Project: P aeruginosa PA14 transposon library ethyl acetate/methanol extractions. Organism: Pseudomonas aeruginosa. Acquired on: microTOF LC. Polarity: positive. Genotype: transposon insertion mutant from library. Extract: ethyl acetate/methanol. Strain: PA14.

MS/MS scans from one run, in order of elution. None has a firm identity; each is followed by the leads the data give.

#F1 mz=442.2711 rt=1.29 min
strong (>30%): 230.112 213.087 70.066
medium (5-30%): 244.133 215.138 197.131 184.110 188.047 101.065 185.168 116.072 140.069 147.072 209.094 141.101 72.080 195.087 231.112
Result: Likely formula C20H35N5O6 ([M+H]+, ion C20H36N5O6+).
Fragment ions: 231.112 = C13H15N2O2+ | 230.112 = C9H16N3O4+ | 215.138 = C10H19N2O3+ | 213.087 = C9H13N2O4+ | 197.131 = C15H17+ | 116.072 = C5H10NO2+ | 72.080 = C4H10N+ | 70.066 = C4H8N+

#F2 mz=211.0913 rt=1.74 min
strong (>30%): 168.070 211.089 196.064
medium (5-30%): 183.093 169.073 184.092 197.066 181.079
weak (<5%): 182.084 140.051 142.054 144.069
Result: Ion formula probably C10H15N2OS+. Another ion of the same compound would help confirm this.
Fragment ions: 211.089 = C10H15N2OS+ precursor | 183.093 = C9H15N2S+ (loss of CO) | 181.079 = C9H13N2S+ (loss of CH2O)

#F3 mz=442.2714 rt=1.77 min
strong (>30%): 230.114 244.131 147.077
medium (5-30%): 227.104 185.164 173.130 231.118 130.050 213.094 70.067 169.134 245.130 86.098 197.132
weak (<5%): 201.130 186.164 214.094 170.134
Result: Ion formula probably C20H36N5O6+. A better scan would help confirm this.
Fragment ions: 244.131 = C10H18N3O4+ | 230.114 = C9H16N3O4+ | 197.132 = C15H17+ | 185.164 = C10H21N2O+ | 173.130 = C8H17N2O2+ | 169.134 = C9H17N2O+ | 147.077 = C5H11N2O3+ | 130.050 = C5H8NO3+ | 86.098 = C5H12N+ | 70.067 = C4H8N+
